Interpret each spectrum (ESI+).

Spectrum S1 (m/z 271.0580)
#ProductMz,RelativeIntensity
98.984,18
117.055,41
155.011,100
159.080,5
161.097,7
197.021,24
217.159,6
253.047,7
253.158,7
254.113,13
Ranked ion formulas (unconfirmed): C8H16O8P+ (48% of fragment height); C13H12NaO5+ (55% of fragment height). If right, neutral C8H15O8P, [M+H]+. If C8H16O8P+: main product ions: 253.047 C8H14O7P+, 197.021 C5H10O6P+, 155.011 C3H8O5P+, 117.055 C5H9O3+, 98.984 H4O4P+. Observed at 10.1 min.

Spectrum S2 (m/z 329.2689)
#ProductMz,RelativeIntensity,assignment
81.070,11,C6H9+
93.070,11,C7H9+
95.086,17,C7H11+
109.101,9,C8H13+
117.055,100,C5H9O3+
121.101,9,C9H13+
227.143,9,
255.139,9,
269.154,22,
297.149,20,
Ion C19H37O4+, likely [M+H]+ of C19H36O4; structure open. Confidence 0.72. Observed at 10.1 min.

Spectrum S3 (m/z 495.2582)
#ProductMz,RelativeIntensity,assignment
166.069,35,C9H12NS+
194.083,10,
211.136,8,
227.064,100,C13H11N2S+
269.111,57,C16H17N2S+
286.135,10,C19H16N3+
328.181,14,C22H22N3+
367.245,8,
381.328,10,
495.260,23,precursor
Ion formula probably C31H35N4S+. Confidence 0.75. Observed at 10.2 min.

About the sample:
Source given for the study: Ocean Environmental Samples
Instrument: Q Exactive
Method: Q Exactive
Dataset: 220420 EcoHABMBARI0421 EnvMetabOrbi
Tags: Ocean
